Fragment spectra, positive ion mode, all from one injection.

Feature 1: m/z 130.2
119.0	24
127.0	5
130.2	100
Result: Tentative composition C8H20N+. A better scan would help confirm this. Retention 403 s.

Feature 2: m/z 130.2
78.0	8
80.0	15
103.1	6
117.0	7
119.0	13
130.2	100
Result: Tentative composition C8H20N+. A better scan would help confirm this. Retention 408 s.

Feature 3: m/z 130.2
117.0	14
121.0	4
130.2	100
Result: Tentative composition C8H20N+. A better scan would help confirm this. Retention 410 s.

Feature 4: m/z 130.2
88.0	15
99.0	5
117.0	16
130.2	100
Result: Tentative composition C8H20N+. Retention 425 s.

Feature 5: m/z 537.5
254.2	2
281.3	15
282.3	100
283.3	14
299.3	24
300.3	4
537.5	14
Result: [M+H]+ of C34H68N2O2; a weak lead is N-[2-(hexadecanoylamino)ethyl]hexadecanamide, CCCCCCCCCCCCCCCC(=O)NCCNC(=O)CCCCCCCCCCCCCCC or something close to it. Class: Fatty Acyls. Confidence 0.68. Retention 433 s.
Structure candidates for C34H68N2O2 [M+H]+, most likely first: N-[2-(hexadecanoylamino)ethyl]hexadecanamide, CCCCCCCCCCCCCCCC(=O)NCCNC(=O)CCCCCCCCCCCCCCC, p=68%; other, p=32%

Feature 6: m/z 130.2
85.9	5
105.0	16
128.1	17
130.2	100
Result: Tentative composition C8H20N+. Retention 436 s.

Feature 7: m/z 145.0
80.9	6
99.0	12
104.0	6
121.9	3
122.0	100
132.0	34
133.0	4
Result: Likely chromium adduct ion: CrC2H7NO3+. A better scan would help confirm this. Confidence 0.77. Retention 446 s.

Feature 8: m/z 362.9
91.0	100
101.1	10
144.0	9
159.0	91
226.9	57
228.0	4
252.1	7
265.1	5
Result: Reads as inorganic or metal-containing ion. Confidence 0.80. Retention 463 s.

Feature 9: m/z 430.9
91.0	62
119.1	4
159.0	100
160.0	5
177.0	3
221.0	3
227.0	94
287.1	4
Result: Likely salt cluster ion: C6H6O12Na7+. Confidence 0.84. Retention 464 s.

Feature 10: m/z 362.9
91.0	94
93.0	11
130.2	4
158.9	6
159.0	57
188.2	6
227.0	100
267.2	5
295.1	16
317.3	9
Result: Likely salt cluster ion: C2H9O10SNa6+. Confidence 0.97. Retention 465 s.

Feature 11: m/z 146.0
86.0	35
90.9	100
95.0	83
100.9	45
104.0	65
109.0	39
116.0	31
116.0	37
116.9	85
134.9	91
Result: Reads as inorganic or metal-containing ion. A better scan would help confirm this. Confidence 0.72. Retention 475 s.

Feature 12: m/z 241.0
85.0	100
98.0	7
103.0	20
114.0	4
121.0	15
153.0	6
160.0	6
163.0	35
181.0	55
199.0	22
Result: Reads as inorganic or metal-containing ion. Confidence 0.80. Retention 476 s.

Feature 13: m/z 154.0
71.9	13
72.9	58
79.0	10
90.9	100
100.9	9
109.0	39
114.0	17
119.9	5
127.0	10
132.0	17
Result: Reads as inorganic or metal-containing ion. Confidence 0.80. Retention 477 s.

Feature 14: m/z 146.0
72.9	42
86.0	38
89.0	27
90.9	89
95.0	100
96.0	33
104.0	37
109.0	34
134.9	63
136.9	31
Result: Reads as inorganic or metal-containing ion. A better scan would help confirm this. Confidence 0.77. Retention 478 s.

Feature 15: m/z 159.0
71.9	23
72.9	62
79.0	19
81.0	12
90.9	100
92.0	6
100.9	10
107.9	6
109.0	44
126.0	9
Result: Reads as inorganic or metal-containing ion. Confidence 0.80. Retention 484 s.

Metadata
Instrument: Maxis II HD Bruker q-TOF
Study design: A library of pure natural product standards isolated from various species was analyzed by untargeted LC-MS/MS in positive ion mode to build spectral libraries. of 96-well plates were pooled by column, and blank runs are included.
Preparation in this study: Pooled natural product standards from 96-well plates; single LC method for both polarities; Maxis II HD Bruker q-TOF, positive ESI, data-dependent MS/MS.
Sample: run type: standard
Study: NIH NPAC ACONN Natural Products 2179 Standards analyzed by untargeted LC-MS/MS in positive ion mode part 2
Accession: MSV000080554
